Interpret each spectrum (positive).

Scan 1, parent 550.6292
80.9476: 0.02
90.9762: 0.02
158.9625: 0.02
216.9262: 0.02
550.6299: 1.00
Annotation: Reads as inorganic or metal-containing ion. (p = 0.80). Eluted at 11.9 min.

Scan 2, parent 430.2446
81.0704: 0.03
84.0813: 0.04
87.0446: 0.01
99.0443: 0.05 (C5H7O2+)
102.0908: 0.06 (C5H12NO+)
115.0391: 0.14 (C5H7O3+ (piece *C(=O)CCC(=O)OC))
123.1166: 0.17 (C9H15+)
144.0651: 0.01
159.0657: 0.43 (C7H11O4+ (piece *CCOC(=O)CCC(=O)OC))
160.0681: 0.05
176.0897: 0.04
216.1237: 1.00 (C10H18NO4+)
217.1267: 0.10
242.1348: 0.06
430.2425: 0.06 (precursor)
Annotation: [M+H]+ of C21H35NO8, probably COC(=O)CCC(=O)OCCN1C(C)(C)CC(OC(=O)CCC(=O)OC)CC1(C)C. Likely class: Carboxylic acids and derivatives. (p = 0.78). Eluted at 3.4 min.
Candidates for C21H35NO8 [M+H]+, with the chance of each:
- COC(=O)CCC(=O)OCCN1C(C)(C)CC(OC(=O)CCC(=O)OC)CC1(C)C: 0.78
- not listed: 0.22

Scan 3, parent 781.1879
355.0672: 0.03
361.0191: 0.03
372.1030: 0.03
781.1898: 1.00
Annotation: Reads as siloxane background ion. This scan alone may not settle the call. (p = 0.85). Eluted at 10.0 min.

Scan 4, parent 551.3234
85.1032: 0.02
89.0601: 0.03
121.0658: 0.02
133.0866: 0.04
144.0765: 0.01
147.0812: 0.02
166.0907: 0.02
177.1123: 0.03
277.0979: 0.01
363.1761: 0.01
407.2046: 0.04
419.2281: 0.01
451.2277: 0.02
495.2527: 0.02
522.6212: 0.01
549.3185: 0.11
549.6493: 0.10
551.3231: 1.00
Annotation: Low-mass fragments fit 89.0601 C4H9O2+, 85.1032 C6H13+. No formula scored well. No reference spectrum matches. Eluted at 6.9 min.

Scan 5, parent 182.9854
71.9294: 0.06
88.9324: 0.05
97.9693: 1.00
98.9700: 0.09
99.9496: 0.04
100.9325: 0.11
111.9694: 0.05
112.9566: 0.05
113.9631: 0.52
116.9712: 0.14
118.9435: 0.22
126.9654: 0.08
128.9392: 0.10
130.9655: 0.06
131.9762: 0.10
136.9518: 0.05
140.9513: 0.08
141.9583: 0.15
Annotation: Reads as inorganic or metal-containing ion. (p = 0.80). Eluted at 12.4 min.

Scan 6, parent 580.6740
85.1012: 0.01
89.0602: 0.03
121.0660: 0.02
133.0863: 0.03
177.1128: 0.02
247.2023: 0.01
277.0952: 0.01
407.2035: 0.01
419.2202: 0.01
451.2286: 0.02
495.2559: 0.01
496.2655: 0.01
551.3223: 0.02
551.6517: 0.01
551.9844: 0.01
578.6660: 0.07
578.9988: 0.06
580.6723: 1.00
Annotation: Low-mass fragments fit 89.0602 C4H9O2+, 85.1012 C6H13+. No formula scored well. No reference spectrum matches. Eluted at 6.9 min.

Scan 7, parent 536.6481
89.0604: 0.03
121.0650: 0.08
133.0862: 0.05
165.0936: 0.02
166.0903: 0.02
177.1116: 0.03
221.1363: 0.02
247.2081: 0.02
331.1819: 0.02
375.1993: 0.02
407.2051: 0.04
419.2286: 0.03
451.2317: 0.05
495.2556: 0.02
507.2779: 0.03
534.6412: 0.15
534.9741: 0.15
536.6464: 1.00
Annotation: Low-mass fragments fit 89.0604 C4H9O2+. No formula scored well. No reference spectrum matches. Eluted at 6.9 min.

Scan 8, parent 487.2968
263.0461: 0.41 (C13H12O4P+)
264.0551: 0.04
319.1102: 1.00 (C17H20O4P+)
320.1142: 0.21
321.1173: 0.03
375.1718: 0.99 (C21H28O4P+)
376.1783: 0.42
377.1806: 0.09
431.2378: 0.14 (C25H36O4P+ loss of C4H8)
432.2423: 0.03
485.1140: 0.06
Annotation: Tentatively CC(C)(C)c1cc2c(c(C(C)(C)C)c1)OP(=O)(O)Oc1c(cc(C(C)(C)C)cc1C(C)(C)C)C2 (C29H43O4P, [M+H]+). Likely class: Organic phosphoric acids and derivatives. (p = 0.58). Eluted at 7.8 min.
Candidates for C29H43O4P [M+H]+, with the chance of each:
- CC(C)(C)c1cc2c(c(C(C)(C)C)c1)OP(=O)(O)Oc1c(cc(C(C)(C)C)cc1C(C)(C)C)C2: 0.58
- not listed: 0.42

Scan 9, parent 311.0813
92.0495: 0.13 (C6H6N+ (piece *c1ccc(N)cc1))
108.0446: 0.29 (C6H6NO+)
109.0467: 0.02
127.0515: 0.02
141.0534: 0.02
154.0618: 0.11 (C6H8N3O2+ (piece *Nc1cc(OC)nc(OC)n1))
155.0681: 0.06
156.0121: 0.36 (C6H6NO2S+ (piece *S(=O)(=O)c1ccc(N)cc1))
156.0769: 1.00 (C6H10N3O2+ (piece *Nc1cc(OC)nc(OC)n1))
157.0120: 0.02
157.0794: 0.08
158.0100: 0.02
173.0591: 0.07
218.0227: 0.09 (C6H8N3O4S+ (piece *S(=O)(=O)Nc1cc(OC)nc(OC)n1))
230.0797: 0.02
245.1033: 0.13 (C12H13N4O2+ loss of H2O2S)
246.1066: 0.02
311.0809: 0.25 (precursor)
Annotation: [M+H]+ of C12H14N4O4S, probably Sulfadimethoxine, COc1cc(NS(=O)(=O)c2ccc(N)cc2)nc(OC)n1. Likely class: Benzene and substituted derivatives. (p = 0.79). Eluted at 3.9 min.
Candidates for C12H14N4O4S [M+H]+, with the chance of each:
- Sulfadimethoxine, COc1cc(NS(=O)(=O)c2ccc(N)cc2)nc(OC)n1: 0.79
- sulphamoprine, COc1cc(OC)nc(NS(=O)(=O)c2ccc(N)cc2)n1: 0.09
- Sulfadoxine, COc1ncnc(NS(=O)(=O)c2ccc(N)cc2)c1OC: 0.05
- not listed: 0.07

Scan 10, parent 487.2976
263.0472: 0.54
264.0480: 0.08
319.1100: 0.77 (C17H20O4P+)
320.1131: 0.19
321.1147: 0.02
375.1722: 1.00 (C21H28O4P+)
376.1751: 0.31
377.1786: 0.07
431.2323: 0.11 (C25H36O4P+ loss of C4H8)
432.2387: 0.04
487.2948: 0.02 (precursor)
Annotation: Tentatively CC(C)(C)c1cc2c(c(C(C)(C)C)c1)OP(=O)(O)Oc1c(cc(C(C)(C)C)cc1C(C)(C)C)C2 (C29H43O4P, [M+H]+). Likely class: Organic phosphoric acids and derivatives. (p = 0.58). Eluted at 7.8 min.
Candidates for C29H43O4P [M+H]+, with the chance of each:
- CC(C)(C)c1cc2c(c(C(C)(C)C)c1)OP(=O)(O)Oc1c(cc(C(C)(C)C)cc1C(C)(C)C)C2: 0.58
- not listed: 0.42

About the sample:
Organism listed for the study: Homo sapiens
Instrument: maXis
Preparation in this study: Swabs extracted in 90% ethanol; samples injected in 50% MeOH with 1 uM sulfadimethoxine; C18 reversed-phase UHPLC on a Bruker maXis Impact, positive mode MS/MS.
Sample metadata: method: C18 RP-UHPLC, positive, Bruker maXis Impact
Study: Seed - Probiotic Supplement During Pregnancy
